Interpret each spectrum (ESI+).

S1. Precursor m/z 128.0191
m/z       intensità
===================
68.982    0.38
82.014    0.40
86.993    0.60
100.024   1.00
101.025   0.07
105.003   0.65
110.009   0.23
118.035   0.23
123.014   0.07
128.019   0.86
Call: Likely magnesium adduct ion: MgC3H6NO3+. (p = 0.73). RT 13 s.

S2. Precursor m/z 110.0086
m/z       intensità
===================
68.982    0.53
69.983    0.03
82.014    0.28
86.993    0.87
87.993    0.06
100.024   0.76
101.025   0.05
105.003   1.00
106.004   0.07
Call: Likely magnesium adduct ion: MgC3H4NO2+. (p = 0.96). RT 13 s.

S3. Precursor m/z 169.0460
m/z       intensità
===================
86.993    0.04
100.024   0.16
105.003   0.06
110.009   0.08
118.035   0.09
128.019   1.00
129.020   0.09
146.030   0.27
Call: Likely magnesium adduct ion: MgC5H9N2O3+. (p = 0.93). RT 14 s.

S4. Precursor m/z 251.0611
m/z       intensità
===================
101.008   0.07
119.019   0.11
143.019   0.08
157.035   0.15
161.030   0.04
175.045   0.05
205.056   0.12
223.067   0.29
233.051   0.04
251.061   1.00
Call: Mass differences fit H2O to 233.051, CO to 223.067, CH2O2 to 205.056, C5H8O4 to 119.019. No confident formula. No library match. RT 15 s.

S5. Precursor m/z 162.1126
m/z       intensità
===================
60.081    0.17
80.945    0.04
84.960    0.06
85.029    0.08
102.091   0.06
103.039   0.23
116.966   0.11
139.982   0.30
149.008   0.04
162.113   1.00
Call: Ion formula C7H16NO3+; adduct and structure open. RT 33 s.

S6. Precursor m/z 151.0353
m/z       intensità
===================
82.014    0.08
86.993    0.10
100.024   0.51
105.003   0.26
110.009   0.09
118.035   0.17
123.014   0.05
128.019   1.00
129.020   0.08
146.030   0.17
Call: Likely magnesium adduct ion: MgC5H7N2O2+. (p = 0.79). RT 34 s.

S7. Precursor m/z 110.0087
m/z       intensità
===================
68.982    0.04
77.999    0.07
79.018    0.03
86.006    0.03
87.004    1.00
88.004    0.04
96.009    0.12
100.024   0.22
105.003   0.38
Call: Likely magnesium adduct ion: MgC3H4NO2+. (p = 0.94). RT 35 s.

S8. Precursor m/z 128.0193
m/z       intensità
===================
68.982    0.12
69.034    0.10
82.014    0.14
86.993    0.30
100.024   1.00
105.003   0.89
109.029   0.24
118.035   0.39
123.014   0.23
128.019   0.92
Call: Likely magnesium adduct ion: MgC3H6NO3+. (p = 0.73). RT 35 s.

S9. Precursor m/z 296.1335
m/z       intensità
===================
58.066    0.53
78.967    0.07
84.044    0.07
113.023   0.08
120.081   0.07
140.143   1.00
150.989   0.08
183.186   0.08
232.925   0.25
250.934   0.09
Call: Ion formula C11H22NO8+; adduct and structure open. A better scan would help confirm this. (p = 0.94). RT 37 s.
Assigned peaks: 113.023: C5H5O3+ loss of C6H17NO5

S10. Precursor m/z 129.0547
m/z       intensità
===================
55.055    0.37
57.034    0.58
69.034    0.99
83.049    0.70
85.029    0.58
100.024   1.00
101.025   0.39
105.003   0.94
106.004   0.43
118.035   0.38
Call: Mass differences fit CH2O2 to 83.049, C2H4O2 to 69.034, C2H2O3 to 55.055. Low-mass fragments fit 85.029 C4H5O2+, 83.049 C5H7O+, 69.034 C4H5O+, 57.034 C3H5O+, 55.055 C4H7+. No confident formula. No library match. RT 37 s.

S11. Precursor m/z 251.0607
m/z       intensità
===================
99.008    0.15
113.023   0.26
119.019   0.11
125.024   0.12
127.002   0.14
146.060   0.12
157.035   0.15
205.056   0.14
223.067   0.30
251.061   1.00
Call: Mass differences fit CO to 223.067, CH2O2 to 205.056, C5H8O4 to 119.019. No confident formula. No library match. RT 38 s.

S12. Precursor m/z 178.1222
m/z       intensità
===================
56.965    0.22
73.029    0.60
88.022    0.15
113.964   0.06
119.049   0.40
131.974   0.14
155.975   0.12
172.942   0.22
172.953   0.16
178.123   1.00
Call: Ion formula probably C11H16NO+. Much of the strong signal is not assigned to this ion. RT 39 s.

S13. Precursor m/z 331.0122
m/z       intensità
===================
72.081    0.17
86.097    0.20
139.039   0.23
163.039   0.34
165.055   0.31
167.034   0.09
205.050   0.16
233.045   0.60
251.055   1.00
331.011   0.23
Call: Mass differences fit SO3 to 251.055. Low-mass fragments fit 139.039 C7H7O3+, 86.097 C5H12N+, 72.081 C4H10N+. Possible markers: 86.097 (leucine or isoleucine immonium). No confident formula. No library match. RT 40 s.

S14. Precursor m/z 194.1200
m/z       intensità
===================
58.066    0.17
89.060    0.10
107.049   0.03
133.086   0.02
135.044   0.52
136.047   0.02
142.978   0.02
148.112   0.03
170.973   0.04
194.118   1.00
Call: Ion C11H16NO2+, likely [M+H]+ of C11H15NO2; structure open. (p = 0.84). RT 40 s.
Assigned peaks: 194.118: precursor | 148.112: C10H14N+ loss of CH2O2 | 135.044: C8H7O2+ loss of C3H9N | 107.049: C7H7O+ loss of C4H9NO | 58.066: C3H8N+ loss of C8H8O2
Structure candidates for C11H15NO2 [M+H]+, most likely first: 0.20 Butyl 4-aminobenzoate, CCCCOC(=O)c1ccc(N)cc1 | 0.04 pentyl pyridine-4-carboxylate, CCCCCOC(=O)c1ccncc1 | 0.76 not listed

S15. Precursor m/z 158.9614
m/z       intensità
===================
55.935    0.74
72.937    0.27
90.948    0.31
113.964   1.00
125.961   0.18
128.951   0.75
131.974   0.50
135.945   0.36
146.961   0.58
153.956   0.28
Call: Reads as inorganic or metal-containing ion. (p = 0.80). RT 42 s.

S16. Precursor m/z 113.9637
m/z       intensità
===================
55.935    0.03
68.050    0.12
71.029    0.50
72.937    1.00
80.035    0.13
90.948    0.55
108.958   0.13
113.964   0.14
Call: Likely iron adduct ion: FeC2H4NO+. (p = 0.97). RT 42 s.

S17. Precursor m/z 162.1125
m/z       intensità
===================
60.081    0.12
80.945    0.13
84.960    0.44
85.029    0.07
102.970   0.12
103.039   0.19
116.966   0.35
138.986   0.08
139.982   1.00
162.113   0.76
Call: Ion formula C7H16NO3+; adduct and structure open. Much of the strong signal is not assigned to this ion. RT 44 s.

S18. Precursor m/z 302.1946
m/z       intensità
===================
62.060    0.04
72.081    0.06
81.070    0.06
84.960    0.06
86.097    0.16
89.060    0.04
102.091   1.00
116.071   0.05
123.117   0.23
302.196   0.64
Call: [M+H]+ of C15H27NO5; best candidate, uncertain: CC1(C)CC(OC(=O)CCC(=O)O)CC(C)(C)N1CCO. (p = 0.62). RT 44 s.
Assigned peaks: 302.196: precursor | 123.117: C9H15+ loss of C6H13NO5 | 116.071: C5H10NO2+ loss of C10H18O3 | 102.091: C5H12NO+ | 86.097: C5H12N+ | 81.070: C6H9+ | 72.081: C4H10N+
Structure candidates for C15H27NO5 [M+H]+, most likely first: 0.62 CC1(C)CC(OC(=O)CCC(=O)O)CC(C)(C)N1CCO | 0.05 CC1(C)CC(O)CC(C)(C)N1CCOC(=O)CCC(=O)O | 0.04 CCON1C(C)(C)CC(OC(=O)CCC(=O)O)CC1(C)C | 0.03 CC(O)N1C(C)(C)CC(OC(=O)CCC(=O)O)CC1(C)C | 0.26 not listed

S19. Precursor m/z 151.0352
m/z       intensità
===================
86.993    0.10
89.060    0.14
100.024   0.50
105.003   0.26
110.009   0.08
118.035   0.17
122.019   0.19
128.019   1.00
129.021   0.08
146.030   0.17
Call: Likely magnesium adduct ion: MgC5H7N2O2+. (p = 0.79). RT 44 s.

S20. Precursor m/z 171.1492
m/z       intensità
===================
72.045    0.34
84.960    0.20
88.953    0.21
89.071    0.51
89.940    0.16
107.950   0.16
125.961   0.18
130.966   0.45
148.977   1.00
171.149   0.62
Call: Ion formula probably C9H19N2O+. Much of the strong signal is not assigned to this ion. RT 47 s.

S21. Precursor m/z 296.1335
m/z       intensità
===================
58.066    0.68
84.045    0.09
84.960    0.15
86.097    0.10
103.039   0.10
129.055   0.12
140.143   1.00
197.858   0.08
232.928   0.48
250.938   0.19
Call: Ion formula probably C12H18N5O4+. A better scan would help confirm this. (p = 0.62). RT 47 s.
Assigned peaks: 140.143: C9H18N+ loss of C3N4O4 | 129.055: C6H9O3+ loss of C6H9N5O | 103.039: C4H7O3+ loss of C8H11N5O | 86.097: C5H12N+ | 84.045: C4H6NO+ | 58.066: C3H8N+
Structure candidates for C12H17N5O4 [M+H]+, most likely first: 0.12 N6,N6-Dimethyladenosine, CN(C)c1ncnc2c1ncn2C1OC(CO)C(O)C1O | 0.03 n6-ethyladenosine, CCNc1ncnc2c1ncn2C1OC(CO)C(O)C1O | 0.85 not listed

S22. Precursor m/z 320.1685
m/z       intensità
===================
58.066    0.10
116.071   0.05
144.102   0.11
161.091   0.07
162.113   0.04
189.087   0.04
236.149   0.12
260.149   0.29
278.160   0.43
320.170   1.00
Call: Ion C14H26NO7+, likely [M+H]+ of C14H25NO7; structure open. (p = 0.78). RT 48 s.
Assigned peaks: 320.170: precursor | 278.160: C12H24NO6+ loss of C2H2O | 260.149: C12H22NO5+ loss of C2H4O2 | 236.149: C10H22NO5+ loss of C4H4O2 | 162.113: C7H16NO3+ loss of C7H10O4 | 144.102: C7H14NO2+ loss of C7H12O5 | 116.071: C5H10NO2+ | 58.066: C3H8N+
Structure candidates for C14H25NO7 [M+H]+, most likely first: 0.48 4-(2,3-diacetyloxypropoxy)-2-(trimethylazaniumyl)butanoate, CC(=O)OCC(COCCC(C(=O)[O-])[N+](C)(C)C)OC(C)=O | 0.52 not listed

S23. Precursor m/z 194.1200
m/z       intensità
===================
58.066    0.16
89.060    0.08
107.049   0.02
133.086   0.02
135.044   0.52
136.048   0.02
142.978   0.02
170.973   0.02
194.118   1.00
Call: Ion C11H16NO2+, likely [M+H]+ of C11H15NO2; structure open. (p = 0.84). RT 50 s.
Assigned peaks: 194.118: precursor | 135.044: C8H7O2+ loss of C3H9N | 107.049: C7H7O+ loss of C4H9NO | 58.066: C3H8N+ loss of C8H8O2
Structure candidates for C11H15NO2 [M+H]+, most likely first: 0.20 Butyl 4-aminobenzoate, CCCCOC(=O)c1ccc(N)cc1 | 0.04 pentyl pyridine-4-carboxylate, CCCCCOC(=O)c1ccncc1 | 0.76 not listed

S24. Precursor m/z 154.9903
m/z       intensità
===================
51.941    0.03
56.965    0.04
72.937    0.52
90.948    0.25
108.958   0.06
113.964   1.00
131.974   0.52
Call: Reads as inorganic or metal-containing ion. (p = 0.80). RT 50 s.

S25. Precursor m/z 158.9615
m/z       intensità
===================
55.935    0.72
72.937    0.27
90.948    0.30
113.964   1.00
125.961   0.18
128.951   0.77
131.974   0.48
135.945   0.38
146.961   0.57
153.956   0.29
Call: Reads as inorganic or metal-containing ion. (p = 0.80). RT 52 s.

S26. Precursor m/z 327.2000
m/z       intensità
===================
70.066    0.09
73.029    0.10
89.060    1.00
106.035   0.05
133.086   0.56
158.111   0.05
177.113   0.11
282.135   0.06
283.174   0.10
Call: [M+H]+ of C14H30O8, probably heptaethylene glycol, OCCOCCOCCOCCOCCOCCOCCO. Class: Organooxygen compounds. (p = 0.73). RT 54 s.
Assigned peaks: 283.174: C12H27O7+ loss of C2H4O | 177.113: C8H17O4+ loss of C6H14O4 | 133.086: C6H13O3+ loss of C8H18O5 | 89.060: C4H9O2+ | 73.029: C3H5O2+
Structure candidates for C14H30O8 [M+H]+, most likely first: 0.73 heptaethylene glycol, OCCOCCOCCOCCOCCOCCOCCO | 0.27 not listed

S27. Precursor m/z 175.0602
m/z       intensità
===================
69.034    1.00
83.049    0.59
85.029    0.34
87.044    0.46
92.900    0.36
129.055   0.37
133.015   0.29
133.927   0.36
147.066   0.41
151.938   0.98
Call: Ion C7H11O5+, likely [M+H]+ of C7H10O5; structure open. (p = 0.72). RT 55 s.
Assigned peaks: 147.066: C6H11O4+ loss of CO | 129.055: C6H9O3+ loss of CH2O2 | 87.044: C4H7O2+ loss of C3H4O3 | 85.029: C4H5O2+ loss of C3H6O3 | 83.049: C5H7O+ loss of C2H4O4 | 69.034: C4H5O+ loss of C3H6O4
Structure candidates, most likely first: 0.41 O=COC1COC2C(O)COC12 as [M+H]+ | 0.06 [2-(3,4-dihydroxyoxolan-2-yl)-2-hydroxyethyl] formate, O=COCC(O)C1OCC(O)C1O as [M+H-H2O]+ | 0.06 3,5,10,11-tetraoxatricyclo[6.2.1.02,6]undecan-7-ol, OC1C2COC(O2)C2OCOC12 as [M+H]+ | 0.47 not listed

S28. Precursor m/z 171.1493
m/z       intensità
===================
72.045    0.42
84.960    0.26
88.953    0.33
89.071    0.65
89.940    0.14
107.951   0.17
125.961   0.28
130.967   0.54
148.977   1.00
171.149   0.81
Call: Ion formula probably C9H19N2O+. Much of the strong signal is not assigned to this ion. RT 57 s.

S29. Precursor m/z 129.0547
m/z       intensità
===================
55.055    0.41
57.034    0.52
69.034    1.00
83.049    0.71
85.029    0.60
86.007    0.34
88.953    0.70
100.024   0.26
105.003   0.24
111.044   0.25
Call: Mass differences fit H2O to 111.044, CH2O2 to 83.049, C2H4O2 to 69.034, C2H2O3 to 55.055. Low-mass fragments fit 111.044 C6H7O2+, 85.029 C4H5O2+, 83.049 C5H7O+, 69.034 C4H5O+, 57.034 C3H5O+, 55.055 C4H7+. No confident formula. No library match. RT 58 s.

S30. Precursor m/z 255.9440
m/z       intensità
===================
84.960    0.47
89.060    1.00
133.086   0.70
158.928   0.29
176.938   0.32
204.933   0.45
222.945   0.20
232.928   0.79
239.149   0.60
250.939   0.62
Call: Reads as inorganic or metal-containing ion. (p = 0.80). RT 58 s.

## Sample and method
Source given for the study: environmental samples
Mass spectrometer: Q Exactive
Study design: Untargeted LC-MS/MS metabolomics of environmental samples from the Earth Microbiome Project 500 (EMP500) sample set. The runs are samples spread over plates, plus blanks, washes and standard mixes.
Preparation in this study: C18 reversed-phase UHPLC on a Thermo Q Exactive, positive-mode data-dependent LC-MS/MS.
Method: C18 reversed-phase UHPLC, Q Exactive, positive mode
Study: EMP 500 Metabolomics
